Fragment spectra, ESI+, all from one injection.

{"id": 1, "precursor_mz": 505.1468, "m_z": [95.0862, 110.9746, 145.0482, 210.8570, 315.0975, 341.1091, 343.0960, 344.1059, 345.1041, 409.7538, 487.0987], "RelativeIntensity": [86, 60, 51, 59, 113, 39, 999, 605, 156, 64, 55], "label": ["C7H11+", "", "C6H9O4+", "", "C16H15N2O5+", "", "", "", "C14H19NO9+•", "", ""]}
Assignment: Best ion formula, uncertain: C23H25N2O11+. This scan alone may not settle the call. Estimated probability 0.79. Observed at 848 s.
Structure candidates for C23H24N2O11 [M+H]+, most likely first: O=C(O)c1cc(C=CN2CCc3cc(OC4OC(CO)C(O)C(O)C4O)c(O)cc32)cc(C(=O)O)n1: 0.08; O=C(O)c1cc(C=CN2c3cc(O)c(OC4OC(CO)C(O)C(O)C4O)cc3CC2C(=O)O)ccn1: 0.07; none of these: 0.85

{"id": 2, "precursor_mz": 213.1466, "m_z": [57.0427, 57.0690, 58.0718, 91.0360, 93.0690, 97.0662, 105.0411, 109.0666, 111.0433, 112.0464, 119.0641, 121.0993, 122.0703, 125.0594, 126.0628, 135.0815, 135.1149, 145.1002, 163.1118, 181.1226, 182.1293, 188.9315], "RelativeIntensity": [99, 173, 97, 70, 181, 89, 70, 101, 999, 158, 70, 101, 76, 440, 74, 202, 205, 131, 169, 129, 131, 99], "label": ["", "C4H9+", "", "", "C7H9+", "", "", "", "C6H7O2+", "", "", "", "", "C7H9O2+ loss of C5H12O", "", "", "", "C11H13+ loss of CH8O3", "C11H15O+ loss of CH6O2", "C11H17O2+ loss of CH4O", "", ""]}
Assignment: C12H21O3+; most likely C12H20O3 as [M+H]+. No structure assigned. This scan alone may not settle the call. Estimated probability 0.89. Observed at 994 s.

{"id": 3, "precursor_mz": 223.0936, "m_z": [59.0488, 65.0389, 68.9429, 91.0525, 95.0669, 121.0378, 122.0448, 135.0414, 149.0231, 150.0245, 165.0553, 167.0337, 177.0521, 177.9546, 178.0558, 208.0706], "RelativeIntensity": [103, 79, 94, 75, 90, 79, 114, 77, 999, 75, 44, 77, 125, 92, 154, 61], "label": ["", "C5H5+", "", "", "", "", "", "", "", "", "", "C7H4N4Na+ loss of C4H8", "", "", "", ""]}
Assignment: Likely N#Cc1cncc(N2CC3CNCC32)c1 (C11H12N4, [M+Na]+). Estimated probability 0.71. Observed at 850 s.
Structure candidates for C11H12N4 [M+Na]+, most likely first: N#Cc1cncc(N2CC3CNCC32)c1: 0.71; none of these: 0.29

{"id": 4, "precursor_mz": 244.2245, "m_z": [45.0453, 57.0687, 57.0813, 57.9727, 62.0602, 63.0623, 69.0669, 71.0837, 73.0641, 78.0480, 85.1012, 95.0844, 115.9694, 177.9937, 183.1772, 191.9890, 227.1963], "RelativeIntensity": [62, 110, 80, 37, 999, 196, 73, 75, 69, 84, 226, 109, 59, 98, 66, 98, 71], "label": ["", "C4H9+", "", "", "C2H8NO+", "", "", "", "C4H9O+", "", "C6H13+", "C7H11+", "", "", "", "", ""]}
Assignment: [M+H]+ of C14H29NO2; probably N-lauroylethanolamine, CCCCCCCCCCCC(=O)NCCO or a near isomer. Class: Organonitrogen compounds. This scan alone may not settle the call. Estimated probability 0.89. Observed at 988 s.
Structure candidates for C14H29NO2 [M+H]+, most likely first: N-lauroylethanolamine, CCCCCCCCCCCC(=O)NCCO: 0.89; none of these: 0.11

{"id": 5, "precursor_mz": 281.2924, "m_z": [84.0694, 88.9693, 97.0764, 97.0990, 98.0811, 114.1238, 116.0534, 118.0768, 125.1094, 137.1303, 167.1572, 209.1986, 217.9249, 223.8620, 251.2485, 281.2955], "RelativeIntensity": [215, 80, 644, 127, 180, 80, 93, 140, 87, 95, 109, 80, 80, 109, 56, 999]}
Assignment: Best ion formula, uncertain: C18H37N2+. This scan alone may not settle the call. Observed at 949 s.

{"id": 6, "precursor_mz": 213.1459, "m_z": [55.0181, 55.0532, 57.0327, 57.0699, 69.0692, 83.0488, 85.0659, 90.9509, 93.0725, 95.0844, 107.0852, 109.1046, 111.0435, 112.0467, 113.0591, 125.0588, 127.0733, 135.0801, 139.0765, 145.1009, 181.1192, 195.1344], "RelativeIntensity": [198, 412, 100, 567, 113, 120, 127, 118, 136, 254, 385, 113, 999, 142, 105, 260, 174, 113, 113, 243, 220, 180], "label": ["C3H3O+", "C4H7+", "C3H5O+", "C4H9+", "C5H9+", "C5H7O+", "", "", "", "C7H11+", "C8H11+", "", "C6H7O2+", "", "C6H9O2+", "C7H9O2+ loss of C5H12O", "", "C9H11O+ loss of C3H10O2", "", "C11H13+ loss of CH8O3", "", ""]}
Assignment: C12H21O3+; most likely C12H20O3 as [M+H]+. No structure assigned. This scan alone may not settle the call. Estimated probability 0.89. Observed at 993 s.

{"id": 7, "precursor_mz": 213.1460, "m_z": [53.0378, 55.0183, 55.0532, 57.0703, 78.0468, 85.0656, 91.0524, 92.0565, 95.0856, 109.0628, 111.0443, 115.0523, 121.0279, 123.0756, 125.0582, 130.0352, 135.0821, 135.1170, 136.1199, 145.1018, 163.1125, 181.1207], "RelativeIntensity": [80, 107, 233, 158, 76, 193, 202, 95, 173, 126, 999, 84, 87, 78, 562, 86, 176, 158, 78, 87, 120, 204], "label": ["C4H5+", "C3H3O+", "C4H7+", "C4H9+", "", "C5H9O+", "", "", "C7H11+", "", "C6H7O2+", "", "", "", "", "", "", "C10H15+ loss of C2H6O3", "", "C11H13+ loss of CH8O3", "C11H15O+ loss of CH6O2", "C11H17O2+ loss of CH4O"]}
Assignment: C12H21O3+; most likely C12H20O3 as [M+H]+. No structure assigned. Estimated probability 0.89. Observed at 993 s.

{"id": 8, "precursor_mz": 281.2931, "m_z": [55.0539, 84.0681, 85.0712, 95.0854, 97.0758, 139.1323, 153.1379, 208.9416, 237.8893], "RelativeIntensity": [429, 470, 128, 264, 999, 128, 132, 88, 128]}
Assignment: Formula candidates: C18H37N2+ 0.64. The first would be C18H36N2 as [M+H]+. Under C18H37N2+: fragment formulas: 153.1379 C9H17N2+, 97.0758 C5H9N2+, 95.0854 C7H11+, 55.0539 C4H7+. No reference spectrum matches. Observed at 948 s.

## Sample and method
Organism: Nepenthes x ventrata
Mass spectrometer: Bruker Daltonics maXis series
Preparation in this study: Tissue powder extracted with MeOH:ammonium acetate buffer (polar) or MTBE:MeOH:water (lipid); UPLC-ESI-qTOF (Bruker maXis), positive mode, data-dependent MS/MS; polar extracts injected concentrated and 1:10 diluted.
Extract: polar (methanol buffer)
Method: diluted 1:10 injection, positive mode
Treatment: fed Drosophila melanogaster
Time: 72 h
Material: leaf blade
Dataset: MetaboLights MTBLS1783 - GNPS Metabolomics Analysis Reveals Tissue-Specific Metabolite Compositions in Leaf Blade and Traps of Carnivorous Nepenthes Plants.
